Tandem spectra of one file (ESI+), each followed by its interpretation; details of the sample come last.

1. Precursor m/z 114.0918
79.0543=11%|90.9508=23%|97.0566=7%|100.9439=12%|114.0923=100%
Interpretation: Ion formula C6H12NO+; adduct and structure open. A better scan would help confirm this. RT = 35 s

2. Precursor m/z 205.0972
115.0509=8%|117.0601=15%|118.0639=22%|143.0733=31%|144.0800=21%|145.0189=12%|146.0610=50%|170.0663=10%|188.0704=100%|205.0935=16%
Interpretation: [M+H]+ of C11H12N2O2, probably Tryptophan, NC(Cc1c[nH]c2ccccc12)C(=O)O. Likely class: Indoles and derivatives. A better scan would help confirm this. Estimated probability 0.84. RT = 49 s.
Candidates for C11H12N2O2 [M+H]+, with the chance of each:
Tryptophan, NC(Cc1c[nH]c2ccccc12)C(=O)O: 84%
other: 16%

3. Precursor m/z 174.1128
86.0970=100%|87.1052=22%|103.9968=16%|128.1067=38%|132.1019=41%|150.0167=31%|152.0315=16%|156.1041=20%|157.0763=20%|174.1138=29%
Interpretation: Likely formula C8H15NO3 ([M+H]+, ion C8H16NO3+). RT = 62 s

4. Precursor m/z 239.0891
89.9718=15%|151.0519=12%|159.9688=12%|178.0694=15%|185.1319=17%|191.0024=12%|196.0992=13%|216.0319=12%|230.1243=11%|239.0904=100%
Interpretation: Ion formula probably C10H16NaO5+. This spectrum alone may not be enough to confirm it. Some main peaks are unassigned, so the spectrum may be mixed. RT = 80 s

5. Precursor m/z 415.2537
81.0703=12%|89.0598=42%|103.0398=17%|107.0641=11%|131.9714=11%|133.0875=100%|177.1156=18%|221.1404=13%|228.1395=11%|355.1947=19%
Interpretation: Ion formula C18H39O10+; adduct and structure open. Some main peaks are unassigned, so the spectrum may be mixed. RT = 82 s

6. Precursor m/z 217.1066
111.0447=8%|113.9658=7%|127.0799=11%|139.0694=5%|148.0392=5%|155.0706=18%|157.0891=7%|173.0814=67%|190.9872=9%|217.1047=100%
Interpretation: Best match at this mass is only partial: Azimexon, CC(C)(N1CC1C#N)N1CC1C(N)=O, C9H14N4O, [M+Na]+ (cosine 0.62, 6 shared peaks). Candidate ion formulas, none certain: C10H17O5+ 0.08. Low-mass fragments fit 155.0706 C8H11O3+. RT = 94 s

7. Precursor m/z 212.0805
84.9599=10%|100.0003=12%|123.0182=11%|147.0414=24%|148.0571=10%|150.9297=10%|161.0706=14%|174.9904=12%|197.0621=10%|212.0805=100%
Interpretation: Low-mass fragments fit 161.0706 C9H9N2O+. RT = 96 s

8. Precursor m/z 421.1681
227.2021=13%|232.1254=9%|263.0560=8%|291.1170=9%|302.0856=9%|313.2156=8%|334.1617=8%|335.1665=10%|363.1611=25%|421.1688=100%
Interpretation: Losses from the precursor: C3H2O3 to 335.1665. RT = 99 s

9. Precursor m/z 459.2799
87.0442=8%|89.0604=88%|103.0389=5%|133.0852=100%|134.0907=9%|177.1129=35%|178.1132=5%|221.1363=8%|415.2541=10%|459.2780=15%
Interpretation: [M+H]+ of C20H42O11, probably decaethylene glycol, OCCOCCOCCOCCOCCOCCOCCOCCOCCOCCO. Likely class: Organooxygen compounds. Estimated probability 0.87. RT = 135 s.
Candidates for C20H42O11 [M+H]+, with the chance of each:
decaethylene glycol, OCCOCCOCCOCCOCCOCCOCCOCCOCCOCCO: 87%
other: 13%

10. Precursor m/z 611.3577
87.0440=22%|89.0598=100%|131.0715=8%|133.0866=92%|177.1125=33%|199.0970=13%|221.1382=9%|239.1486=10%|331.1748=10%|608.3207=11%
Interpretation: Low-mass fragments fit 89.0598 C4H9O2+, 87.0440 C4H7O2+. Often a marker: 89.0598 (polyethylene glycol unit); isomers are possible. RT = 159 s

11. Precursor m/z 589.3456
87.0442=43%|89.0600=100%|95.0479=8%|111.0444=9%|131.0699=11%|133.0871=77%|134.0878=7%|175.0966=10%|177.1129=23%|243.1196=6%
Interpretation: Low-mass fragments fit 131.0699 C6H11O3+, 89.0600 C4H9O2+, 87.0442 C4H7O2+. Often a marker: 89.0600 (polyethylene glycol unit); isomers are possible. RT = 159 s

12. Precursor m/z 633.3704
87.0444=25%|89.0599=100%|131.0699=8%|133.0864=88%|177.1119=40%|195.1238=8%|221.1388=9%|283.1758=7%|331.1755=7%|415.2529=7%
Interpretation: Low-mass fragments fit 133.0864 C6H13O3+, 89.0599 C4H9O2+, 87.0444 C4H7O2+. Often a marker: 133.0864 (polyethylene glycol unit), 89.0599 (polyethylene glycol unit); isomers are possible. RT = 161 s

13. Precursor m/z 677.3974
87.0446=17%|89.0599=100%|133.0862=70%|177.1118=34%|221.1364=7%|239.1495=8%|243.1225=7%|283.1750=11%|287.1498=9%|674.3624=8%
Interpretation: Low-mass fragments fit 133.0862 C6H13O3+, 89.0599 C4H9O2+, 87.0446 C4H7O2+. Often a marker: 133.0862 (polyethylene glycol unit), 89.0599 (polyethylene glycol unit); isomers are possible. RT = 162 s

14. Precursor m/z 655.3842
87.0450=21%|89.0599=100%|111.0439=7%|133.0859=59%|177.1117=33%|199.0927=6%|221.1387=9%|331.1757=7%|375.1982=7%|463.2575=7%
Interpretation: Low-mass fragments fit 133.0859 C6H13O3+, 111.0439 C6H7O2+, 89.0599 C4H9O2+. Often a marker: 133.0859 (polyethylene glycol unit), 89.0599 (polyethylene glycol unit); isomers are possible. RT = 162 s

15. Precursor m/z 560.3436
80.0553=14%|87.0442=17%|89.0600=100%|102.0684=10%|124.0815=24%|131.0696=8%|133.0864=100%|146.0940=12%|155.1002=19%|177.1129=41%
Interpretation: Low-mass fragments fit 133.0864 C6H13O3+, 89.0600 C4H9O2+, 87.0442 C4H7O2+. Often a marker: 133.0864 (polyethylene glycol unit), 89.0600 (polyethylene glycol unit); isomers are possible. RT = 163 s

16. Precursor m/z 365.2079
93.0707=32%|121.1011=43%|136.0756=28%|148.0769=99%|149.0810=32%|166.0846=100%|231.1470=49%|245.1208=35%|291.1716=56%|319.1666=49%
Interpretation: Ion formula probably C19H29N2O5+. A better scan would help confirm this. RT = 168 s

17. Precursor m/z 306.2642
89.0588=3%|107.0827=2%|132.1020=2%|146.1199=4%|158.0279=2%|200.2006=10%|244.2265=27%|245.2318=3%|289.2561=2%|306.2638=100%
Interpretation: Peaks explained: 244.2265 C14H30NO2+, 200.2006 C12H26NO+. Likely formula C16H35NO4 ([M+H]+, ion C16H36NO4+). Estimated probability 0.78. RT = 169 s.
Candidates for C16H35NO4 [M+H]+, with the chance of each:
2-[2-[2-(2-hydroxyethoxy)ethyl-octylamino]ethoxy]ethanol, CCCCCCCCN(CCOCCO)CCOCCO: 8%
OCCCCCCCCCCN(CCO)CCOCCO (in silico): 8%
CC(O)CCCCCCCCN(CCO)CCOCCO (in silico): 3%
other: 81%

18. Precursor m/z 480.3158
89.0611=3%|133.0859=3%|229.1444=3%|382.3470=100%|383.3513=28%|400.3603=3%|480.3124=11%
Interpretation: Likely formula C27H45NO4S ([M+H]+, ion C27H46NO4S+). Likely class: Steroids and steroid derivatives. Estimated probability 0.77. RT = 175 s

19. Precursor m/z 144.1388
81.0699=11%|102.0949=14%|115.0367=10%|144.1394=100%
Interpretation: Ion formula probably C8H18NO+. A better scan would help confirm this. RT = 176 s

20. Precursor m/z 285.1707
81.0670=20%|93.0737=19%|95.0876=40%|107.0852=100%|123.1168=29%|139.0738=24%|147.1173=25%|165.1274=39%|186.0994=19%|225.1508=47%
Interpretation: Losses from the precursor: C6H10O5 to 123.1168. Low-mass fragments fit 165.1274 C11H17O+, 123.1168 C9H15+, 107.0852 C8H11+. RT = 185 s

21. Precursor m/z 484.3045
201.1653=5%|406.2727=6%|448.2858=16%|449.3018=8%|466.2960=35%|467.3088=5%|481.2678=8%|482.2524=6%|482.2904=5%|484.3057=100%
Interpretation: Ion formula probably C29H42NO5+. A better scan would help confirm this. Estimated probability 0.75. RT = 186 s

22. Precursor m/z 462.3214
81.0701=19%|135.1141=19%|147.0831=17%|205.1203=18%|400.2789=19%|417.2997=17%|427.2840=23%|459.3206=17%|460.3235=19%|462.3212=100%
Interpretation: Ion formula probably C27H44NO5+. RT = 186 s

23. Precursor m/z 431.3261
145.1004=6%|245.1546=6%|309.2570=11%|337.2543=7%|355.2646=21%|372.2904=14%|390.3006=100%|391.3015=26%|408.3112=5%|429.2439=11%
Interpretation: Candidate ion formulas, none certain: C26H43N2O3+ 0.18. RT = 195 s

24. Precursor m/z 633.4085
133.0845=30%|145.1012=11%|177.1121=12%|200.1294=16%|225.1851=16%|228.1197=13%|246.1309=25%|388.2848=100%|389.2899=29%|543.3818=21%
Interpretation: Low-mass fragments fit 145.1012 C11H13+. RT = 195 s

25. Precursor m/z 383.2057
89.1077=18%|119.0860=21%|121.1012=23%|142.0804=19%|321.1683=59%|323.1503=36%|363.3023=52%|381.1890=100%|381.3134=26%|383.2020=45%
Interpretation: Low-mass fragments fit 121.1012 C9H13+, 119.0860 C9H11+, 89.1077 C4H13N2+. RT = 196 s

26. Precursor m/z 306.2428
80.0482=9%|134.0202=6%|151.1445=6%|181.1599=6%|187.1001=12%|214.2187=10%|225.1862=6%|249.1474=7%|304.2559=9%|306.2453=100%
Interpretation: Unassigned. RT = 200 s

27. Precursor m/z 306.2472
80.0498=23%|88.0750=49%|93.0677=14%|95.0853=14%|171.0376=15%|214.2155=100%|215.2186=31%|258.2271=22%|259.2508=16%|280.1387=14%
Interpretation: Low-mass fragments fit 95.0853 C7H11+, 80.0498 C5H6N+. RT = 201 s

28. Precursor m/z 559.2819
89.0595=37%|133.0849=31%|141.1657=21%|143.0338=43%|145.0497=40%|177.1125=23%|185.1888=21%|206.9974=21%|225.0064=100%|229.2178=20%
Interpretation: Low-mass fragments fit 145.0497 C6H9O4+, 143.0338 C6H7O4+, 89.0595 C4H9O2+. Often a marker: 89.0595 (polyethylene glycol unit); isomers are possible. RT = 202 s

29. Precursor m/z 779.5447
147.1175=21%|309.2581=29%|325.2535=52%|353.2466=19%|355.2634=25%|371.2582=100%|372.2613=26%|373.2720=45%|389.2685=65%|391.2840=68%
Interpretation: Unassigned. RT = 219 s

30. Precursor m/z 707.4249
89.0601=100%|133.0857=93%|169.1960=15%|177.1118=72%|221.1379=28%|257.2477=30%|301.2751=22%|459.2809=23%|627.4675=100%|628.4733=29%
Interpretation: Peaks explained: 627.4675 C32H67O11+, 133.0857 C6H13O3+, 89.0601 C4H9O2+. Likely formula C32H66O14S ([M+H]+, ion C32H67O14S+). Likely class: Organic sulfuric acids and derivatives. Estimated probability 0.81. RT = 230 s.
Candidates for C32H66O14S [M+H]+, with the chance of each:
CCCCCCCCCCCCOCCOCCOCCOCCOCCOCCOCCOCCOCCOCCOS(=O)(=O)O: 30%
other: 70%

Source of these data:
Source: Homo sapiens
MS platform: maXis
Sample: method: maXis QTOF LC-MS
Data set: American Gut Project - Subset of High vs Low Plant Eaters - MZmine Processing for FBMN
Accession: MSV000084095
